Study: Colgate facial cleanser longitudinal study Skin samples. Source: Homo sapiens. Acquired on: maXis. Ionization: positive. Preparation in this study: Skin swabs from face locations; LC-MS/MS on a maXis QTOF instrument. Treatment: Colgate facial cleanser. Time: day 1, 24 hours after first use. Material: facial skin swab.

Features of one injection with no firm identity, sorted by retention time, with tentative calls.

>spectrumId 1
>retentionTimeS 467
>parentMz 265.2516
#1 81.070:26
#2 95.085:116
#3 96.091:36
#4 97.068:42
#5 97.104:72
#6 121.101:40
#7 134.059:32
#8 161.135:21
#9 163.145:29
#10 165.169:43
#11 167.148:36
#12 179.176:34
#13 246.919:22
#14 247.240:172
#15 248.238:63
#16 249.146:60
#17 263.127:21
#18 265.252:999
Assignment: Likely formula C18H32O ([M+H]+, ion C18H33O+).

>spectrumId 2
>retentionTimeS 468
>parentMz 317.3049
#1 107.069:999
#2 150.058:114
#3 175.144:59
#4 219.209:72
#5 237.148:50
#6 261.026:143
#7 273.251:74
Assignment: Tentative composition C19H41O3+. A better scan would help confirm this.

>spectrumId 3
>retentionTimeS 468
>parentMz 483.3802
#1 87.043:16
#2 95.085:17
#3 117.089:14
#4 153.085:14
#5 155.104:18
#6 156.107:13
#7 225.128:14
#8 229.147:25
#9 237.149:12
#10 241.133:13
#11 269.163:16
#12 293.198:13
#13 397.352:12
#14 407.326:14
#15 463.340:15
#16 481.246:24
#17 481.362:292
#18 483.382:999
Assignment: Tentative composition C30H52NaO3+. A better scan would help confirm this.

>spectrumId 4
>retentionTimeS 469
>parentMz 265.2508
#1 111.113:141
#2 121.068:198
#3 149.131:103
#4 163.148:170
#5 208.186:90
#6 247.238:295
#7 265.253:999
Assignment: Likely formula C18H32O ([M+H]+, ion C18H33O+).

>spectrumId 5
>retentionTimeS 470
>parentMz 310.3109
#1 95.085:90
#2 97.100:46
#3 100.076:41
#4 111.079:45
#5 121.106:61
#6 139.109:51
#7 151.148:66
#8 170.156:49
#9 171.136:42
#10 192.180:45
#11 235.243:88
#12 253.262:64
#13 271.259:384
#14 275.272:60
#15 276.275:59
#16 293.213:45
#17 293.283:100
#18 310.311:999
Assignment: Tentative composition C20H40NO+. A better scan would help confirm this.

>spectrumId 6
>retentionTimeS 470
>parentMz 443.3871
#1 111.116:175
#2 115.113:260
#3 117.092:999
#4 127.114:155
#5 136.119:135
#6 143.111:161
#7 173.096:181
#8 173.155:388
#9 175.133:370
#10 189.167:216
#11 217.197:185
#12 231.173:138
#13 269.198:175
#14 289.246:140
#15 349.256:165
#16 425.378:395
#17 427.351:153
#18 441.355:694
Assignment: Composition C30H51O2+; not identified further. Much of the strong signal is not assigned to this ion.

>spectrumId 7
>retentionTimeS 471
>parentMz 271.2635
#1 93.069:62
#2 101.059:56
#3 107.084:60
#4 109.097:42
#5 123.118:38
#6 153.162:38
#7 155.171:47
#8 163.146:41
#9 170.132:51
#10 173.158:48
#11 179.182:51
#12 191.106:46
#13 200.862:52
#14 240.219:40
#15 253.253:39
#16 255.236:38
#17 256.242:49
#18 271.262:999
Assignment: Tentative composition C17H35O2+.

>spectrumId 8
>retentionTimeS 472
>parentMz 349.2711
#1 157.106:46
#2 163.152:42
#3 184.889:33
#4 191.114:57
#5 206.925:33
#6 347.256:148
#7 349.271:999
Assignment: Tentative composition C22H37O3+. A better scan would help confirm this.

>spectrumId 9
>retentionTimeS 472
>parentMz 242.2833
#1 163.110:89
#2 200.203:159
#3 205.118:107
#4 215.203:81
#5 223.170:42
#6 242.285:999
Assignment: Composition C16H36N+; not identified further.

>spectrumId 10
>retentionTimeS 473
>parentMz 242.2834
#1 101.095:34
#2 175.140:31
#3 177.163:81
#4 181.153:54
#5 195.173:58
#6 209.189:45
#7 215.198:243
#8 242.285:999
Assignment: Tentative composition C16H36N+.

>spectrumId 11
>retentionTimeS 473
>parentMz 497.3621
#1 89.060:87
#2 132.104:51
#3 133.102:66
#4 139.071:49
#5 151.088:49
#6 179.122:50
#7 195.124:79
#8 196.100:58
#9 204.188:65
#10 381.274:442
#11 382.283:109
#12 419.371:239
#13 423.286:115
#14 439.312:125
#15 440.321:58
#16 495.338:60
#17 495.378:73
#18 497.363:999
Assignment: Tentative composition C30H50NaO4+. A better scan would help confirm this.

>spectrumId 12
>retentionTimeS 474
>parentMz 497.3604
#1 87.046:61
#2 147.116:54 = C11H15+
#3 171.118:81 = C13H15+
#4 183.102:57 = C10H15O3+
#5 195.109:64
#6 263.164:56
#7 311.164:68 = C18H24NaO3+
#8 381.278:500 = C24H38NaO2+
#9 382.282:194
#10 395.296:62 = C27H39O2+
#11 419.370:243
#12 420.369:82
#13 439.329:93
#14 440.318:76
#15 478.369:74
#16 481.376:94
#17 495.344:170
#18 497.360:999 = C30H50NaO4+ (precursor)
Assignment: Likely formula C30H50O4 ([M+Na]+, ion C30H50NaO4+). A better scan would help confirm this. Confidence 0.88.

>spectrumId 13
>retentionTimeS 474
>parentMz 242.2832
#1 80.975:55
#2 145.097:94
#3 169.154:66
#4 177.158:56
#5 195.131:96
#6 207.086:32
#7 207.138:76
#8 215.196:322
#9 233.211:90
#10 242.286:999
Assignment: Tentative composition C16H36N+.

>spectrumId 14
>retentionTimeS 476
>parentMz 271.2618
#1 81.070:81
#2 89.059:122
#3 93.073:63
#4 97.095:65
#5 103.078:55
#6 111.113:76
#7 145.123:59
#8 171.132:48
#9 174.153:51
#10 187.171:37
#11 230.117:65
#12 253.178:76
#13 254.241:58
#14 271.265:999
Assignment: Likely formula C17H34O2 ([M+H]+, ion C17H35O2+).

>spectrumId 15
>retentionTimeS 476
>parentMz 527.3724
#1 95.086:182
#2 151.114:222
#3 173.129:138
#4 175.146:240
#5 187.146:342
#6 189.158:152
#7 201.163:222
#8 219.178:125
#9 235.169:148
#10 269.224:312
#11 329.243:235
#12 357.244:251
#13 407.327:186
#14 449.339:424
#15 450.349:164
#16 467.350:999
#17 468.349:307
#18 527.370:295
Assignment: Tentative composition C33H51O5+. A better scan would help confirm this.
